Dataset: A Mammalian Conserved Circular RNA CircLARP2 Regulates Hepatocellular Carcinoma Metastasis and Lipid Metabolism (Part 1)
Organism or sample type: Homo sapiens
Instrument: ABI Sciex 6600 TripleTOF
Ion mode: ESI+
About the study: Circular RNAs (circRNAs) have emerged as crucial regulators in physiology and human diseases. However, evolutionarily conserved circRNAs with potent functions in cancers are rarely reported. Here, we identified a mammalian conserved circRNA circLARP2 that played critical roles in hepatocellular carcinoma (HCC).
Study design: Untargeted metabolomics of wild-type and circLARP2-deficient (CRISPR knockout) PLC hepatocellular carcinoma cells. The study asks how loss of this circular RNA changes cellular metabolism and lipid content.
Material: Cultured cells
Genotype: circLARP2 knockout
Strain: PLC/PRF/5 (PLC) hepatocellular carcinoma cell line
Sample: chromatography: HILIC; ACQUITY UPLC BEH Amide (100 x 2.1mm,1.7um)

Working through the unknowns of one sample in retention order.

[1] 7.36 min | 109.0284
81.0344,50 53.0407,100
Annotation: Losses from the precursor: CO to 81.0344. Ion formula C6H5O2+; adduct and structure open. This scan alone may not settle the call. Much of the strong signal is not assigned to this ion.

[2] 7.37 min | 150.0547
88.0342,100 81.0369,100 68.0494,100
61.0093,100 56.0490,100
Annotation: Ion formula C8H8NO2+; adduct and structure open. This ion alone may not settle the call. Much of the strong signal is not assigned to this ion.

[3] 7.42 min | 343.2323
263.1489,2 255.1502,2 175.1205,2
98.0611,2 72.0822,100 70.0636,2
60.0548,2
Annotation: Low-mass fragments fit 72.0822 C4H10N+. Ranked ion formulas (unconfirmed): C16H31N4O4+ (score 0.19, explains 83%).

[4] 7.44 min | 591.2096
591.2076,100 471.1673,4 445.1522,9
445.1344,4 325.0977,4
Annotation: Losses from the precursor: C6H10O4 to 445.1522. Ion C22H32N8NaO10+, likely [2M+Na]+ of C11H16N4O5; structure open. Likely class: Carboxylic acids and derivatives. This ion alone may not settle the call. (p = 0.82)

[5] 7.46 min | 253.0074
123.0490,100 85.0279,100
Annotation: Ion C5H11NaO8P+, likely [M+Na]+ of C5H11O8P; structure open. This ion alone may not settle the call. (p = 0.91)

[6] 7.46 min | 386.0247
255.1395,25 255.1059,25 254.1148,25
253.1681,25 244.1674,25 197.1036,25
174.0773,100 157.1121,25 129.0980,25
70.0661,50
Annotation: Tentative composition C10H14KN5O7P+. This ion alone may not settle the call. The spectrum may be mixed.

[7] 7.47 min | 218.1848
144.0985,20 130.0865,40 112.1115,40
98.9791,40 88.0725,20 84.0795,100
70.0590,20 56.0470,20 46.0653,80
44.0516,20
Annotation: Low-mass fragments fit 112.1115 C7H14N+, 84.0795 C5H10N+, 46.0653 C2H8N+. Often a marker: 84.0795 (lysine or pipecolate immonium); isomers are possible. The spectrum may be mixed.

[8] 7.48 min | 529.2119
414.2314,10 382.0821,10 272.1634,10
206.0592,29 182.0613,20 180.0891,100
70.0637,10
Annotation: Low-mass fragments fit 70.0637 C4H8N+. Ranked ion formulas (unconfirmed): C32H30N2NaO4+ (score 0.29, explains 100%).

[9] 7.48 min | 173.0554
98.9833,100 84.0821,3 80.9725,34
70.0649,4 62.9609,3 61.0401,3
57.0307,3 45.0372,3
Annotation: Tentative composition C6H9N2O4+. This ion alone may not settle the call. Much of the strong signal is not assigned to this ion. The spectrum may be mixed.

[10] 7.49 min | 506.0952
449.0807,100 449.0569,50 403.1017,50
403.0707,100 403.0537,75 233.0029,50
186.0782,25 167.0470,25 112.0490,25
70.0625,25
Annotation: Low-mass fragments fit 112.0490 C4H6N3O+.

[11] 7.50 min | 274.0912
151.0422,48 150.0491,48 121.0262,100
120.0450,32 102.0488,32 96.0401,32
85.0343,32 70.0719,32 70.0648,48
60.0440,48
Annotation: Fragment formulas: 120.0450 C7H6NO+, 70.0648 C4H8N+, 60.0440 C2H6NO+. Tentative composition C11H16NO7+. Much of the strong signal is not assigned to this ion.

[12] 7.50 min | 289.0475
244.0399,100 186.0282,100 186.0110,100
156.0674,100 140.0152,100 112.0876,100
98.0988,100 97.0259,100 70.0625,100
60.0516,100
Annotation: Tentative composition C10H13N2O6S+. This scan alone may not settle the call.

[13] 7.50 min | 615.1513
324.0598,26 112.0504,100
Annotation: [M+H]+ of C20H31N4O16P, probably CMP-N-acetyl-beta-neuraminate, CC(=O)NC1C(O)CC(OP(=O)(O)OCC2OC(n3ccc(N)nc3=O)C(O)C2O)(C(=O)O)OC1C(O)C(O)CO. Likely class: Pyrimidine nucleotides. (p = 0.79).
Ranked candidates for C20H31N4O16P [M+H]+: CMP-N-acetyl-beta-neuraminate, CC(=O)NC1C(O)CC(OP(=O)(O)OCC2OC(n3ccc(N)nc3=O)C(O)C2O)(C(=O)O)OC1C(O)C(O)CO 0.79; not listed 0.21

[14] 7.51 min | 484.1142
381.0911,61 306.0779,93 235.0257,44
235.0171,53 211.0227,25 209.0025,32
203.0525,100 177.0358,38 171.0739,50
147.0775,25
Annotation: No annotation.

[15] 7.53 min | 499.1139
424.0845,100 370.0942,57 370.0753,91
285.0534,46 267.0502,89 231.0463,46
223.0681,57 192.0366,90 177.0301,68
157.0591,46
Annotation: Losses from the precursor: C2H5NO2 to 424.0845, C5H7NO3 to 370.0753. Ranked ion formulas (unconfirmed): C24H23N2O8S+ (score 0.10, explains 100%); C27H19N2O8+ (score 0.09, explains 95%).

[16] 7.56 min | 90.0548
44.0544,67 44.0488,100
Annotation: Losses from the precursor: CH2O2 to 44.0488. Ion formula C3H8NO2+; adduct and structure open. May be an in-source fragment. (p = 1.00)

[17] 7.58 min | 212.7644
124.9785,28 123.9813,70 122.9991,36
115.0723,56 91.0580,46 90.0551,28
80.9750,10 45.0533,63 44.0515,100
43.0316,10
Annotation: Not annotated. The spectrum may be mixed.

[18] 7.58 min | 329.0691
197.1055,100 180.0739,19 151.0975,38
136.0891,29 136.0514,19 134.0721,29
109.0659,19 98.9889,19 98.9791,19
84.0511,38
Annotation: Low-mass fragments fit 109.0659 C7H9O+. The spectrum may be mixed.

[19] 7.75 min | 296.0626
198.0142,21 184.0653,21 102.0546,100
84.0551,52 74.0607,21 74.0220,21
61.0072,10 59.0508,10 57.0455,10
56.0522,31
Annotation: Low-mass fragments fit 102.0546 C4H8NO2+, 74.0607 C3H8NO+, 74.0220 C2H4NO2+, 57.0455 C2H5N2+. The spectrum may be mixed.

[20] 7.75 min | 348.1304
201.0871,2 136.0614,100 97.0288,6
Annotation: No annotation. The spectrum may be mixed.

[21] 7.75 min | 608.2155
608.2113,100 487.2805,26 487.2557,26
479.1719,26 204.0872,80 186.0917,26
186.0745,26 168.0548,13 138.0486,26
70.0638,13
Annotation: Losses from the precursor: C5H7NO3 to 479.1719. Low-mass fragments fit 70.0638 C4H8N+. Often a marker: 70.0638 (proline immonium); isomers are possible. The spectrum may be mixed.

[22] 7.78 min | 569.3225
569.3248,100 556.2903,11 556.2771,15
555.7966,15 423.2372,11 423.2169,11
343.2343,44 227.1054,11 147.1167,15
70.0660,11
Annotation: Low-mass fragments fit 147.1167 C11H15+, 70.0660 C4H8N+. Often a marker: 70.0660 (proline immonium); isomers are possible. The spectrum may be mixed.

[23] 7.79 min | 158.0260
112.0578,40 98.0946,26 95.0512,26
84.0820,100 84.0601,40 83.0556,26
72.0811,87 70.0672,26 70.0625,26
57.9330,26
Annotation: Not annotated. The spectrum may be mixed.

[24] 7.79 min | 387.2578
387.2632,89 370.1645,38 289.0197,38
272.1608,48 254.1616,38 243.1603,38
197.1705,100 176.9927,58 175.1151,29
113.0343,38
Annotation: Not annotated. The spectrum may be mixed.

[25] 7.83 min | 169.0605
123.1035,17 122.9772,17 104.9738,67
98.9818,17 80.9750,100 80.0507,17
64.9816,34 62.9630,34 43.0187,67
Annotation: Low-mass fragments fit 80.0507 C5H6N+, 43.0187 C2H3O+.

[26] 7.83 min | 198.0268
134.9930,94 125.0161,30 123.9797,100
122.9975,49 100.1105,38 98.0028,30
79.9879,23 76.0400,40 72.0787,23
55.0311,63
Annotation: Low-mass fragments fit 76.0400 C2H6NO2+.

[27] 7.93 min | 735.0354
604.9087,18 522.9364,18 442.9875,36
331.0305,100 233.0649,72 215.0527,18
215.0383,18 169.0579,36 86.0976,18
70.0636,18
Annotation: Low-mass fragments fit 86.0976 C5H12N+, 70.0636 C4H8N+. Often a marker: 86.0976 (leucine or isoleucine immonium), 70.0636 (proline immonium); isomers are possible. The spectrum may be mixed.

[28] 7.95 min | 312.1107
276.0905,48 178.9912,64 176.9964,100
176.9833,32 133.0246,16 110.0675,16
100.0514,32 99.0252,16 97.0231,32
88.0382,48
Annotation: Losses from the precursor: 2 H2O to 276.0905. Low-mass fragments fit 88.0382 C3H6NO2+. The spectrum may be mixed.

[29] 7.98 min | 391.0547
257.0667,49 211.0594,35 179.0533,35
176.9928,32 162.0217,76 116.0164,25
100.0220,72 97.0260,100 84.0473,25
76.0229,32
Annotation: Ranked ion formulas (unconfirmed): C12H15N4O9S+ (score 0.28, explains 90%).

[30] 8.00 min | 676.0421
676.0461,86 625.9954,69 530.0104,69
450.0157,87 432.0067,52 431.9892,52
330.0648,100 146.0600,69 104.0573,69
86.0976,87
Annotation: Ion C16H26N5NaO17P3+, likely [M+Na]+ of C16H26N5O17P3; structure open. This ion alone may not settle the call. (p = 0.86) The spectrum may be mixed.

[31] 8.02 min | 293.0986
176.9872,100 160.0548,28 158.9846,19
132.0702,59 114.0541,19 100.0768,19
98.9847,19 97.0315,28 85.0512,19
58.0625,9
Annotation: Low-mass fragments fit 100.0768 C5H10NO+. The spectrum may be mixed.

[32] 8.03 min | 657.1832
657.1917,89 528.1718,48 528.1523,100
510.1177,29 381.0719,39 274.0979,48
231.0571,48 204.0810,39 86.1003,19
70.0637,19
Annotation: Low-mass fragments fit 70.0637 C4H8N+. Often a marker: 70.0637 (proline immonium); isomers are possible. Ranked ion formulas (unconfirmed): C32H34ClN2O11+ (score 0.17, explains 92%). The spectrum may be mixed.

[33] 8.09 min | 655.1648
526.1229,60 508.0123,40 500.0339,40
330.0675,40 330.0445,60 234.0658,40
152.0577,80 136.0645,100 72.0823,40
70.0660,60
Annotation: Losses from the precursor: C5H7NO3 to 526.1229. Low-mass fragments fit 70.0660 C4H8N+. Often a marker: 70.0660 (proline immonium); isomers are possible. The spectrum may be mixed.

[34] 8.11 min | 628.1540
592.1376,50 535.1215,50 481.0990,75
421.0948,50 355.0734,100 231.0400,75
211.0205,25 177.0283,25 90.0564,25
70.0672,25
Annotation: Losses from the precursor: 2 H2O to 592.1376. The spectrum may be mixed.
